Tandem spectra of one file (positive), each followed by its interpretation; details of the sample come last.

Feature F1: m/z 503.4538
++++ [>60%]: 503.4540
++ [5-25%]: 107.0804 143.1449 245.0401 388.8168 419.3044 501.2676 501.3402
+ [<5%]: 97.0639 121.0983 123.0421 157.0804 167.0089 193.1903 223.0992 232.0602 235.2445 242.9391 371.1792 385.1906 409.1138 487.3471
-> Tentative composition C30H60N2NaO2+. Another ion of the same compound would help confirm this. RT = 12.4 min

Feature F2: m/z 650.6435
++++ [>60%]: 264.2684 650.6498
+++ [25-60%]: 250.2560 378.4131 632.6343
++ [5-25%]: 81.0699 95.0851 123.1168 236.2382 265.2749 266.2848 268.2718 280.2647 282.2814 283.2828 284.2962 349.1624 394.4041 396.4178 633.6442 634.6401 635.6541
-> Neutral losses: H2O to 632.6343. Low-mass fragments fit 123.1168 C9H15+, 95.0851 C7H11+, 81.0699 C6H9+. RT = 12.6 min

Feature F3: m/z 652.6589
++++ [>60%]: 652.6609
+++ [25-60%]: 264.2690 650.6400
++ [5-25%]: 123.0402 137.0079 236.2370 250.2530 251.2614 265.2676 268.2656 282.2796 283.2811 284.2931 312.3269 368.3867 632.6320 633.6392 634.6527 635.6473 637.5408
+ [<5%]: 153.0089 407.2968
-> Tentative composition C42H86NO3+. This scan alone may not settle the call. RT = 12.7 min

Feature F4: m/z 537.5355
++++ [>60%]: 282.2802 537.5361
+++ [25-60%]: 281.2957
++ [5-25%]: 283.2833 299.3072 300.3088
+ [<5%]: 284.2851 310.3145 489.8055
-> Tentative composition C34H69N2O2+. This spectrum alone may not be enough to confirm it. RT = 13.0 min.
Fragment ions: 281.2957 = C18H37N2+; 282.2802 = C18H36NO+; 537.5361 = C34H69N2O2+ precursor
Possible structures for C34H68N2O2 [M+H]+ (probability): N-[2-(hexadecanoylamino)ethyl]hexadecanamide, CCCCCCCCCCCCCCCC(=O)NCCNC(=O)CCCCCCCCCCCCCCC, p=48%; not listed, p=52%

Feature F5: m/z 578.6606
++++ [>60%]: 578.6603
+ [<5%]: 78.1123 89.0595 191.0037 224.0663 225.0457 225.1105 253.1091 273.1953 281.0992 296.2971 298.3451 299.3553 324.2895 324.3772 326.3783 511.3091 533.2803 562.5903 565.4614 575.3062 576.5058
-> Tentative composition C40H84N+. RT = 13.2 min

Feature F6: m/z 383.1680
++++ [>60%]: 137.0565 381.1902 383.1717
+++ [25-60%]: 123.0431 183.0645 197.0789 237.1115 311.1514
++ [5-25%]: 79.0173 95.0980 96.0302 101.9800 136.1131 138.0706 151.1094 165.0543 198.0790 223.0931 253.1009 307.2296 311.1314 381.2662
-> Low-mass fragments fit 79.0173 C5H3O+. RT = 13.8 min

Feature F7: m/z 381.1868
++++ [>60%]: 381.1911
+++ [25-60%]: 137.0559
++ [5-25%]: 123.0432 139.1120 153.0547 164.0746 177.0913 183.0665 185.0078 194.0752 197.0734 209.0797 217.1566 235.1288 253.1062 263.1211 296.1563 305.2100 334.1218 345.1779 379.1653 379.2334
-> Neutral losses: C6H10O4 to 235.1288. Low-mass fragments fit 153.0547 C8H9O3+, 139.1120 C9H15O+. RT = 13.9 min

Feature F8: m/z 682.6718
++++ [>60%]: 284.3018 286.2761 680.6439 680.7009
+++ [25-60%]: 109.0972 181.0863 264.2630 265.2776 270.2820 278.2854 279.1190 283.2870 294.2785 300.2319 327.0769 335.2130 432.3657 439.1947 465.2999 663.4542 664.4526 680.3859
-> Tentative composition C43H88NO4+. RT = 14.3 min

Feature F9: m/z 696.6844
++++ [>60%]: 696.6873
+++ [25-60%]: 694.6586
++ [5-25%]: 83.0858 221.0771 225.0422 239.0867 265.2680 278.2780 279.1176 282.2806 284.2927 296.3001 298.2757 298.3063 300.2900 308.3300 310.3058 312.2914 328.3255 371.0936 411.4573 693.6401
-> Tentative composition C44H90NO4+. This scan alone may not settle the call. RT = 14.3 min

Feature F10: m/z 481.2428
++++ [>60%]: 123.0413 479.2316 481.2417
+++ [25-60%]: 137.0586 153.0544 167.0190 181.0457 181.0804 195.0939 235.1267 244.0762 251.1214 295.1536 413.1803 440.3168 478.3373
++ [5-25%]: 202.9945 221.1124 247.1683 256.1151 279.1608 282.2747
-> Neutral losses: C5H8 to 413.1803. RT = 14.4 min

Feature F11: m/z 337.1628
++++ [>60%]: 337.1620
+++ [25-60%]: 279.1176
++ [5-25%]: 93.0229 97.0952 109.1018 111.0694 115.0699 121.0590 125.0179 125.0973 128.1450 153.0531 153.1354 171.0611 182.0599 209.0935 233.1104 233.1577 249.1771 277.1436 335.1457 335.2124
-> Low-mass fragments fit 109.1018 C8H13+. RT = 14.4 min

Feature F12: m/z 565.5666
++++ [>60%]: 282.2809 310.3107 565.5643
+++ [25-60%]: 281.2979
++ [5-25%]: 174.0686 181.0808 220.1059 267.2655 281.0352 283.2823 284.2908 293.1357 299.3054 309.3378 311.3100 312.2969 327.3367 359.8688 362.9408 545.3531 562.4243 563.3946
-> Tentative composition C36H73N2O2+. RT = 14.5 min

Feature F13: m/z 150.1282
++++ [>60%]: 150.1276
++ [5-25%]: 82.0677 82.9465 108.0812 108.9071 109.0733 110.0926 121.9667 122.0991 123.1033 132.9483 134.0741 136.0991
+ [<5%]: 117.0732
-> Tentative composition C10H16N+. RT = 14.6 min

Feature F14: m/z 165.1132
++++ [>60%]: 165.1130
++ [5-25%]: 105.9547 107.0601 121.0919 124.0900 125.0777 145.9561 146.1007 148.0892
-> Tentative composition C8H13N4+. Another ion of the same compound would help confirm this. RT = 14.6 min

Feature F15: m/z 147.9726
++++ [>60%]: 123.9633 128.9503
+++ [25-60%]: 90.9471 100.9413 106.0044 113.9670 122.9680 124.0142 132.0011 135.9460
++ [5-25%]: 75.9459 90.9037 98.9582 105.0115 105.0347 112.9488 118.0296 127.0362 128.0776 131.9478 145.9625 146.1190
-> Reads as inorganic or metal-containing ion. RT = 15.0 min

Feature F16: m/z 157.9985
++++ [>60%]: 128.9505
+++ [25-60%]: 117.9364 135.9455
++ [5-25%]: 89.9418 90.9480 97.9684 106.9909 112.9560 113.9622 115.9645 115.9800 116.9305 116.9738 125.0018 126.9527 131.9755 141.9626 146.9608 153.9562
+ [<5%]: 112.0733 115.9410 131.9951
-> Reads as inorganic or metal-containing ion. RT = 15.0 min

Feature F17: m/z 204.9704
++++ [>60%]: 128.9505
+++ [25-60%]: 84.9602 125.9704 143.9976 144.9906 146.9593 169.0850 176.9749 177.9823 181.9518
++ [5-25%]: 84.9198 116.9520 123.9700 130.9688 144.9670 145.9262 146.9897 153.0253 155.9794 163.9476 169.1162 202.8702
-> Reads as inorganic or metal-containing ion. RT = 15.0 min

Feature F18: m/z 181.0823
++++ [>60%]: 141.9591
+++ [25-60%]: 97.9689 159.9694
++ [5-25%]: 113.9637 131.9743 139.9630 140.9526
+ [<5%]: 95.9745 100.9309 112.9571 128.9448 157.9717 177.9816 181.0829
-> Reads as inorganic or metal-containing ion. RT = 15.0 min

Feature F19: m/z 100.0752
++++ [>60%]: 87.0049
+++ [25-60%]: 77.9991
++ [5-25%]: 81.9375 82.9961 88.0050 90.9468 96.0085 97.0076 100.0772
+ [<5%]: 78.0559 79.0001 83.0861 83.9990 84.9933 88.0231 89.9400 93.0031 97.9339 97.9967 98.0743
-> Tentative composition C5H10NO+. This spectrum alone may not be enough to confirm it. Much of the strong signal is not assigned to this ion. RT = 15.0 min

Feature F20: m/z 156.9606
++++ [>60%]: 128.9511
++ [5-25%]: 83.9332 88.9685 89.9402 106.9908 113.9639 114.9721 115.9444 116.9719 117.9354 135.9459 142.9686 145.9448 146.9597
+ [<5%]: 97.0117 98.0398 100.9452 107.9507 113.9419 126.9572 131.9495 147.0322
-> Reads as inorganic or metal-containing ion. RT = 15.0 min

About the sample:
Source: Citrus sinensis
MS platform: maXis 4G
Study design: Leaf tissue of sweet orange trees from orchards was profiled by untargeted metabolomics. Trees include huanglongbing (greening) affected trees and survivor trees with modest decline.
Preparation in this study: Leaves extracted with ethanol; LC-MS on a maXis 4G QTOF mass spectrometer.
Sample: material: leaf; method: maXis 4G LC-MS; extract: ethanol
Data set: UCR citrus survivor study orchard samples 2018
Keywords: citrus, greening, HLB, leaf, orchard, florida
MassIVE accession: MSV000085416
